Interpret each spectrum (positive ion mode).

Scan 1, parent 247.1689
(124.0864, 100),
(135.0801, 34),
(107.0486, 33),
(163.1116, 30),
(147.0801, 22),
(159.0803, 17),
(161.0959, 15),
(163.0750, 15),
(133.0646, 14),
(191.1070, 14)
Possibly a dimer of the ion at 124.0864. Fragments with one fitting formula: 163.1116 C11H15O+, 135.0801 C9H11O+, 107.0486 C7H7O+. Retention time: 909 s.

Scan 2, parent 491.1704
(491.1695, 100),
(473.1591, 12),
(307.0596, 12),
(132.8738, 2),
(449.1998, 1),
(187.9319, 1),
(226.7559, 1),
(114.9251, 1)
Tentative formulas, best first: C28H27O8+ (55% of fragment height). If C28H27O8+: assigned ions: 473.1591 C28H25O7+, 307.0596 C18H11O5+. Retention time: 825 s.

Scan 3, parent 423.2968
(308.1965, 100) (C16H26N3O3+),
(374.2437, 39),
(207.1121, 12) (C11H15N2O2+),
(368.9865, 6),
(392.2547, 6),
(84.0623, 5)
Tentative composition C22H39N4O4+. Retention time: 918 s.
Structure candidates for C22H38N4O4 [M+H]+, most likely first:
  COCC1CCCN1C(=O)CCC1CNC(=O)C2C(CCN2C2CCOCC2)N1C: 44%
  not listed: 56%

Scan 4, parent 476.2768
(305.2668, 100) (C17H37O4+),
(304.2635, 15),
(411.0338, 7),
(309.6979, 7),
(134.9258, 6),
(112.9991, 6) (CH6O4P+),
(85.1086, 6)
Tentative composition C23H43NO7P+. Retention time: 957 s.

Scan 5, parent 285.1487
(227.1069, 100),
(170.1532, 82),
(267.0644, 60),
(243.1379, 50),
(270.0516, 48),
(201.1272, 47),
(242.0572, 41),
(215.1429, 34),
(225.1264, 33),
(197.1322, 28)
Tentative composition C18H21O3+. Retention time: 766 s.

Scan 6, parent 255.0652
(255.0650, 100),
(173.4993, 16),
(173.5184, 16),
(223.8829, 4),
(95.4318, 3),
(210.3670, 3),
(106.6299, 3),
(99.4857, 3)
Tentative composition C15H11O4+. Possibly formed in the source. Retention time: 828 s.

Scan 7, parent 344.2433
(179.1066, 100) (C11H15O2+),
(263.2008, 13),
(291.1971, 7),
(99.0806, 6) (C6H11O+),
(193.1219, 5)
C18H34NO5+; most likely C18H30O5 as [M+NH4]+. No structure assigned. Retention time: 831 s.

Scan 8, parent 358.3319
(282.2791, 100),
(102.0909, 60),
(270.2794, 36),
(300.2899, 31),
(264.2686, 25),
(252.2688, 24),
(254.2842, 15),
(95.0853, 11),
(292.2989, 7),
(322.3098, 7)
C21H44NO3+; most likely C21H43NO3 as [M+H]+. No structure assigned. Retention time: 865 s.

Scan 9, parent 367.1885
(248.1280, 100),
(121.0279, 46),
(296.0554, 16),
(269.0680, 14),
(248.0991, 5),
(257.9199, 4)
Tentative composition C18H32KO5+. Another ion of the same compound would help confirm this. Much of the strong signal is not assigned to this ion. Retention time: 788 s.

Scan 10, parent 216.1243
(158.0708, 100) (C9H8N3+ loss of C2H6N2),
(175.0974, 46) (C9H11N4+ loss of C2H3N),
(133.0757, 45) (C8H9N2+ loss of C3H5N3),
(134.0834, 21) (C8H10N2+•),
(134.0708, 17) (C7H8N3+ loss of C4H6N2),
(149.0818, 10) (C7H9N4+ loss of C4H5N),
(85.0506, 10),
(110.0706, 9) (C5H8N3+),
(131.0599, 8) (C8H7N2+ loss of C3H7N3),
(176.0937, 7)
Tentative composition C11H14N5+. Retention time: 967 s.

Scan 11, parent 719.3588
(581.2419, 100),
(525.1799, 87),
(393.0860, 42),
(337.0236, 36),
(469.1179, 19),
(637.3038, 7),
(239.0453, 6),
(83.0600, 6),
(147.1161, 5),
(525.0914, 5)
Fragments with one fitting formula: 147.1161 C11H15+, 83.0600 C4H7N2+. Retention time: 969 s.

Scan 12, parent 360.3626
(119.0850, 100) (C9H11+),
(240.2677, 17) (C16H34N+),
(360.3618, 11) (precursor),
(242.2846, 5)
Tentatively (4-ethylphenyl)methyl-dimethyl-tetradecylazanium, CCCCCCCCCCCCCC[N+](C)(C)Cc1ccc(CC)cc1 or a related isomer (C25H46N, [M]+). Class: Benzene and substituted derivatives. Retention time: 896 s.
Structure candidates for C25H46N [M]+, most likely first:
  (4-ethylphenyl)methyl-dimethyl-tetradecylazanium, CCCCCCCCCCCCCC[N+](C)(C)Cc1ccc(CC)cc1: 62%
  not listed: 38%

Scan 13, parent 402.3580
(283.2628, 100) (C18H35O2+),
(173.5163, 16),
(173.4983, 11),
(186.8514, 6),
(374.9144, 6),
(81.2436, 5),
(98.4834, 5)
Composition C23H48NO4+; not identified further. Retention time: 875 s.

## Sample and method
Organism or sample type: Sorghum bicolor
Mass spectrometer: Orbitrap Fusion
Method: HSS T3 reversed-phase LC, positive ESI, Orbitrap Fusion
Strain: accession PI56
Material: root
Dataset: Sorghum Root Metabolomics
Tags: Sorghum, root, plant
Repository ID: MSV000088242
